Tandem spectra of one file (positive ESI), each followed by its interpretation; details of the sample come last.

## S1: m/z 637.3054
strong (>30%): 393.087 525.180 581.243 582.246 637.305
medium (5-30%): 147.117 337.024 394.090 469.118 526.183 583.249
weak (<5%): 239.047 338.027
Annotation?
Tentative composition C33H51O8P2+. Eluted at 8.1 min.
Annotated peaks: 147.117 C11H15+; 239.047 C11H12O4P+; 337.024 C11H15O8P2+; 393.087 C15H23O8P2+; 469.118 C21H27O8P2+ (C12H24 lost); 581.243 C29H43O8P2+ (C4H8 lost); 637.305 precursor
Candidates for C33H50O8P2 [M+H]+, with the chance of each: CC(C)(C)c1ccc(OP2(=O)OCC3(CO2)COP(=O)(Oc2ccc(C(C)(C)C)cc2C(C)(C)C)OC3)c(C(C)(C)C)c1 0.47; none of these 0.53

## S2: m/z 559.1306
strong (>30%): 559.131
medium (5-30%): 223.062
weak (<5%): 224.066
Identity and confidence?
Tentative composition C25H27N4O7S2+. A better scan would help confirm this. Eluted at 8.3 min.

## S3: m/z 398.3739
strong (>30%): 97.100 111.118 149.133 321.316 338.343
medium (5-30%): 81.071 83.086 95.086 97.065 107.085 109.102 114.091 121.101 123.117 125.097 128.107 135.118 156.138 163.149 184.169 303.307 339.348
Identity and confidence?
Small ions: 163.149 C12H19+, 156.138 C9H18NO+, 149.133 C11H17+, 128.107 C7H14NO+, 125.097 C8H13O+, 123.117 C9H15+, 121.101 C9H13+, 114.091 C6H12NO+, 97.065 C6H9O+, 95.086 C7H11+, 83.086 C6H11+. Formula: undetermined. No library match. Eluted at 9.1 min.

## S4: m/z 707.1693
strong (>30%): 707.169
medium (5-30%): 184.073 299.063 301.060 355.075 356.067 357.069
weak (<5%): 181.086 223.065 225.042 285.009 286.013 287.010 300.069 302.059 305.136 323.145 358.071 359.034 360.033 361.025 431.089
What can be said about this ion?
Likely siloxane background ion. A better scan would help confirm this. Eluted at 9.3 min.

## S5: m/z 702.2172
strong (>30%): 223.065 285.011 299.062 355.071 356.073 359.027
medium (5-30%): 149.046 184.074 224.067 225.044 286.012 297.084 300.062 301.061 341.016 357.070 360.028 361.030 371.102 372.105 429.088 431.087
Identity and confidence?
Likely siloxane background ion. Eluted at 9.3 min.

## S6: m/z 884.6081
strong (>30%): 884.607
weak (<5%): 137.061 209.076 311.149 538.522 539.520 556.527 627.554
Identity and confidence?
Tentative composition C46H87NNaO13+. A better scan would help confirm this. Eluted at 9.3 min.

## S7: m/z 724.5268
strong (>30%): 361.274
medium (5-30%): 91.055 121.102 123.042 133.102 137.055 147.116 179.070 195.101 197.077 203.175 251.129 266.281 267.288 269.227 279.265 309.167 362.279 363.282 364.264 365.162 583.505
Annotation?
Likely formula C41H74NO7P ([M+H]+, ion C41H75NO7P+). A better scan would help confirm this. Eluted at 9.5 min.
Annotated peaks: 91.055 C7H7+; 121.102 C9H13+; 133.102 C10H13+; 179.070 C10H11O3+; 251.129 C14H19O4+; 269.227 C20H29+; 361.274 C23H37O3+; 364.264 C25H34NO+

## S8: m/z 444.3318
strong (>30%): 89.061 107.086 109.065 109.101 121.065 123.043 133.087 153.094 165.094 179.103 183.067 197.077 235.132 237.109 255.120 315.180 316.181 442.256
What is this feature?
The ion is C24H46NO6+. A better scan would help confirm this. Eluted at 10.1 min.

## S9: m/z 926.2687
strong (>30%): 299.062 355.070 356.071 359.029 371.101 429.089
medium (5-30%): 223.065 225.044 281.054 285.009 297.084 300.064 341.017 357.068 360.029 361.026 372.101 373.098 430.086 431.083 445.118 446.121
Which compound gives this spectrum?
Likely siloxane background ion. Eluted at 10.6 min.

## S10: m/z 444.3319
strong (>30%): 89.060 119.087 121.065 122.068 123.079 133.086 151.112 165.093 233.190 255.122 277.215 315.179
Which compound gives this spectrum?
Likely formula C24H42O6 ([M+NH4]+, ion C24H46NO6+). A better scan would help confirm this. Eluted at 10.7 min.
Annotated peaks: 119.087 C9H11+; 121.065 C8H9O+; 151.112 C10H15O+; 233.190 C16H25O+
Candidates for C24H42O6 [M+NH4]+, with the chance of each: CC(C)(C)CC(C)(C)c1ccc(OCCOCCOCCOCCOCCO)cc1 0.24; CCCCCCCCc1ccc(OCCOCCOCCOCCOCCO)cc1 0.03; none of these 0.73

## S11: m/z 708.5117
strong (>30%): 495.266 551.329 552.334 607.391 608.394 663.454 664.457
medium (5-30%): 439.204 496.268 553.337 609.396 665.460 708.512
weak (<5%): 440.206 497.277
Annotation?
Mass differences fit C2H7N to 663.454. Ranked ion formulas (unconfirmed): C46H66N3O3+ (58% of fragment height). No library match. Eluted at 10.9 min.

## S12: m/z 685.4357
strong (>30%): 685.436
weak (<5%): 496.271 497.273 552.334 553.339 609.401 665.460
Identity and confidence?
Tentative composition C42H63NaO4P+. This ion alone may not settle the call. Eluted at 10.9 min.

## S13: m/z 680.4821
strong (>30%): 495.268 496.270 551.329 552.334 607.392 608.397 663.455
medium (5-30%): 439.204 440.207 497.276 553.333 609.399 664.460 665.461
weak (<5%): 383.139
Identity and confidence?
[M+NH4]+ of C42H63O4P, probably Tris(2,4-di-tert-butylphenyl)phosphate, CC(C)(C)c1ccc(OP(=O)(Oc2ccc(C(C)(C)C)cc2C(C)(C)C)Oc2ccc(C(C)(C)C)cc2C(C)(C)C)c(C(C)(C)C)c1. Likely class: Organic phosphoric acids and derivatives. Eluted at 10.9 min.
Annotated peaks: 439.204 C26H32O4P+; 495.268 C30H40O4P+ (C12H27N lost); 551.329 C34H48O4P+ (C8H19N lost); 607.392 C38H56O4P+ (C4H11N lost); 663.455 C42H64O4P+ (NH3 lost)
Candidates for C42H63O4P [M+NH4]+, with the chance of each: Tris(2,4-di-tert-butylphenyl)phosphate, CC(C)(C)c1ccc(OP(=O)(Oc2ccc(C(C)(C)C)cc2C(C)(C)C)Oc2ccc(C(C)(C)C)cc2C(C)(C)C)c(C(C)(C)C)c1 0.80; none of these 0.20

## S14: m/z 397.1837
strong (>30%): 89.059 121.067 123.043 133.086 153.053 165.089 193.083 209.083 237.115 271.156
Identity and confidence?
The ion is C18H30NaO8+. A better scan would help confirm this. Eluted at 11.2 min.

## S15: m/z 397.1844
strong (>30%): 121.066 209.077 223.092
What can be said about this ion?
The ion is C18H30NaO8+. A better scan would help confirm this. Eluted at 11.8 min.

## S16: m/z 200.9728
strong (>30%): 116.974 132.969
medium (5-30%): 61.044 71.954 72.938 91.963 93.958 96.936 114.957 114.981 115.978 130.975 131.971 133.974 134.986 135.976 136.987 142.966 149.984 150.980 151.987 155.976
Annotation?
Likely inorganic or metal-containing ion. Eluted at 12.2 min.

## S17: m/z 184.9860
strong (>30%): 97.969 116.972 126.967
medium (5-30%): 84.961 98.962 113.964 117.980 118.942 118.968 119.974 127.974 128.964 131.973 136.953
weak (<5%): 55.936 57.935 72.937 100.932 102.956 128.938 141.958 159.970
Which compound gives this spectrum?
Likely inorganic or metal-containing ion. Eluted at 12.2 min.

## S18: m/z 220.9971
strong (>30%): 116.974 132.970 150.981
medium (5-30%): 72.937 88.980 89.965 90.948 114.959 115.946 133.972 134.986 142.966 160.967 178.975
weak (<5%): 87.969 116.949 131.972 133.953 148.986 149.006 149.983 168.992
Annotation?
Likely inorganic or metal-containing ion. Eluted at 12.3 min.

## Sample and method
Sample origin: Homo sapiens
Instrument: maXis
Sample: treatment: storage in fridge for 24 hours; material: urine
Data set: Urine Storage Study 5.16.22
